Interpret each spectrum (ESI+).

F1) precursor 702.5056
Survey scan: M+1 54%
89.059 / 49
95.086 / 46 C7H11+
184.073 / 1000 C5H15NO4P+
561.491 / 227
Annotation: Tentative composition C38H73NO8P+. Confidence 0.82. Eluted at 10.1 min. Collision energy 30.

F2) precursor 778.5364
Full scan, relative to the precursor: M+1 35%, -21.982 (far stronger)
86.097 / 241 C5H12N+
109.101 / 94 C8H13+
146.981 / 758 C2H5NaO4P+
184.074 / 186
339.289 / 371 C21H39O3+
573.494 / 128
595.470 / 1000
596.476 / 170
623.506 / 460
719.464 / 427
Annotation: Tentative composition C42H78NNaO8P+. Confidence 0.51. Eluted at 10.1 min. Collision energy 30.

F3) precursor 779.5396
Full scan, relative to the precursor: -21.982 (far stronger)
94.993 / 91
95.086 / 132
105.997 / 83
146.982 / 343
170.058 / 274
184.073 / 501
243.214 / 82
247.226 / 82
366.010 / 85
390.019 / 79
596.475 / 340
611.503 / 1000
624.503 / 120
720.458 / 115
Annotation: A weak lead: PC 36:6, C44H76NO8P, [M+H]+. What was isolated is the M+1 isotope of that ion. Confidence 0.66. Eluted at 10.1 min. Collision energy 30.

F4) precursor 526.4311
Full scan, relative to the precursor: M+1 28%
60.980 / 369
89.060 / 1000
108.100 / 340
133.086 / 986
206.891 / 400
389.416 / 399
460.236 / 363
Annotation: Tentative composition C27H60NO8+. Confidence 0.63. Eluted at 10.1 min. Collision energy 30.
Ranked candidates for C27H56O8 [M+NH4]+: CCCCCCCCCCCCCOCCOCCOCCOCCOCCOCCOCCO 11%; not listed 89%

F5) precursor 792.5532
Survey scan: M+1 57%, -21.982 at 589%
95.085 / 51 C7H11+
135.117 / 57 C10H15+
146.982 / 181
170.058 / 166 C4H13NO4P+
184.073 / 1000 C5H15NO4P+
339.289 / 239 C21H39O3+
606.957 / 48
609.485 / 167
623.501 / 372
624.508 / 68
733.469 / 65
Annotation: Ion C45H79NO8P+, likely [M+H]+ of C45H78NO8P; structure open. Class: Glycerophospholipids. Confidence 0.97. Eluted at 10.1 min. Collision energy 30.
Ranked candidates for C45H78NO8P [M+H]+: PE-NMe2(18:2(9Z,12Z)/20:4(5Z,8Z,11Z,14Z)), CCCCCC=CCC=CCC=CCC=CCCCC(=O)OC(COC(=O)CCCCCCCC=CCC=CCCCCC)COP(=O)(O)OCCN(C)C 25%; PE-NMe2(20:4(5Z,8Z,11Z,14Z)/18:2(9Z,12Z)), CCCCCC=CCC=CCC=CCC=CCCCC(=O)OCC(COP(=O)(O)OCCN(C)C)OC(=O)CCCCCCCC=CCC=CCCCCC 23%; not listed 52%

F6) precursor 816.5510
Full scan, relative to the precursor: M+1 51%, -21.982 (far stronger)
86.096 / 175 C5H12N+
146.982 / 553 C2H5NaO4P+
184.073 / 161
611.503 / 102 C40H67O4+
633.486 / 1000 C42H65O4+
634.494 / 99
757.474 / 295 C42H71NaO8P+ (C3H9N lost)
758.470 / 42 C41H70NNaO8P+ (C4H10 lost)
816.547 / 140 C45H80NNaO8P+ (precursor)
Annotation: Ion C45H80NNaO8P+, likely [M+Na]+ of C45H80NO8P; structure open. Class: Glycerophospholipids. Confidence 0.88. Eluted at 10.1 min. Collision energy 30.

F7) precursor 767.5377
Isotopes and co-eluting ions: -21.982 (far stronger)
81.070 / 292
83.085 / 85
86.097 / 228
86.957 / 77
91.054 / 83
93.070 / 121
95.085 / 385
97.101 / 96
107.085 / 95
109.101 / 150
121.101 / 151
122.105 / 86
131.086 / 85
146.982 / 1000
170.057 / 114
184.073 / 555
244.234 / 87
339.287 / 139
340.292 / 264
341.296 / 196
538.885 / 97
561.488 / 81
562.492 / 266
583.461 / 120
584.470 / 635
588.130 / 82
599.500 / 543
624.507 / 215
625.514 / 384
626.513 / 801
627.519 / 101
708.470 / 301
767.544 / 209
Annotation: Tentative composition C41H78NNaO8P+. What was isolated is the M+1 isotope of that ion. Confidence 0.68. Eluted at 10.1 min. Collision energy 30.

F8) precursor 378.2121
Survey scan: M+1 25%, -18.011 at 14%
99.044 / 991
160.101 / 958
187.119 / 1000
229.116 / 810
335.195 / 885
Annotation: Composition C17H32NO8+; not identified further. A better scan would help confirm this. Eluted at 10.1 min. Collision energy 30.

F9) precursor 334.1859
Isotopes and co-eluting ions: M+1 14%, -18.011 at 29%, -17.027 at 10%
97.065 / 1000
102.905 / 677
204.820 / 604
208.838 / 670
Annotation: Tentative composition C15H28NO7+. A better scan would help confirm this. Much of the strong signal is not assigned to this ion. Eluted at 10.1 min. Collision energy 30.

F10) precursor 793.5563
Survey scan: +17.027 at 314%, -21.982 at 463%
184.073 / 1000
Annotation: [M+H]+ of C45H78NO8P; a weak lead is PE-NMe2(20:5(5Z,8Z,11Z,14Z,17Z)/18:1(11Z)), CCC=CCC=CCC=CCC=CCC=CCCCC(=O)OCC(COP(=O)(O)OCCN(C)C)OC(=O)CCCCCCCCCC=CCCCCCC or something close to it. Class: Glycerophospholipids. What was isolated is the M+1 isotope of that ion. Confidence 0.52. Eluted at 10.1 min. Collision energy 30.

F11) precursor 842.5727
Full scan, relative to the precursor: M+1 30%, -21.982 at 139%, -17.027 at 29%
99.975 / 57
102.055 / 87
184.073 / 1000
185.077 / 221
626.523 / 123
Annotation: Tentative composition C45H82N2O10P+. Eluted at 10.1 min. Collision energy 30.

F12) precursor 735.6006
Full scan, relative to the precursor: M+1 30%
184.073 / 1000 C5H15NO4P+
Annotation: A weak lead: SM 35:0;O3, C40H83N2O7P, [M+H]+. Confidence 0.61. Eluted at 10.1 min. Collision energy 30.

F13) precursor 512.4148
89.059 / 487 C4H9O2+
133.086 / 1000 C6H13O3+
177.112 / 348 C8H17O4+
343.418 / 355
490.711 / 306
497.712 / 399
Annotation: Ion C26H58NO8+, likely [M+NH4]+ of C26H54O8; structure open. Class: Organooxygen compounds. A better scan would help confirm this. Confidence 0.89. Eluted at 10.1 min. Collision energy 30.
Ranked candidates for C26H54O8 [M+NH4]+: Dodecylheptaglycol, CCCCCCCCCCCCOCCOCCOCCOCCOCCOCCOCCO 41%; not listed 59%

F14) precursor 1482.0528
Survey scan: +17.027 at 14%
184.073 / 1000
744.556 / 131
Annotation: Tentative composition C80H152N2NaO16P2+. Eluted at 10.1 min. Collision energy 30.

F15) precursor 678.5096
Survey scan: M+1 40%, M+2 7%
79.054 / 232 C6H7+
81.070 / 274 C6H9+
91.054 / 392 C7H7+
93.070 / 319 C7H9+
95.085 / 391 C7H11+
105.070 / 256 C8H9+
107.086 / 302 C8H11+
109.101 / 176 C8H13+
117.070 / 420 C9H9+
119.085 / 416 C9H11+
121.101 / 233 C9H13+
129.055 / 184 C6H9O3+
129.070 / 160 C10H9+
131.085 / 448 C10H11+
133.101 / 352 C10H13+
135.117 / 194 C10H15+
141.071 / 82
143.086 / 99 C11H11+
145.101 / 274 C11H13+
147.117 / 122 C11H15+
149.096 / 81 C10H13O+
159.117 / 228 C12H15+
161.133 / 178 C12H17+
169.100 / 77 C13H13+
171.117 / 116 C13H15+
173.133 / 160 C13H17+
175.148 / 92 C13H19+
183.117 / 109 C14H15+
185.133 / 245
187.148 / 164 C14H19+
197.134 / 116
199.148 / 119 C15H19+
201.163 / 550 C15H21+
267.211 / 257 C20H27+
359.258 / 1000 C23H35O3+
585.056 / 80
Annotation: Tentative composition C43H68NO5+. Eluted at 10.1 min. Collision energy 30.

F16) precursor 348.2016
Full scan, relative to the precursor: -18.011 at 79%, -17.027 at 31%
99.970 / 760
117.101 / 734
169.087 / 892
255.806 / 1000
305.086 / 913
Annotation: Tentative composition C16H30NO7+. Another ion of the same compound would help confirm this. Much of the strong signal is not assigned to this ion. Eluted at 10.1 min. Collision energy 30.

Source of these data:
Organism or sample type: Caenorhabditis elegans
Mass spectrometer: Thermo Orbitrap ID-X Tribrid
This injection: time: day 1 adult; material: whole worms (day 1 adults); genotype: wild type; medium: NGM plates with OP50, 51 mM NaCl; method: positive mode lipidomics, C18; chromatography: Reversed phase; Thermo Accucore Vanquish C18+ UHPLC (100 x 2.1mm, 1.5um)
Project: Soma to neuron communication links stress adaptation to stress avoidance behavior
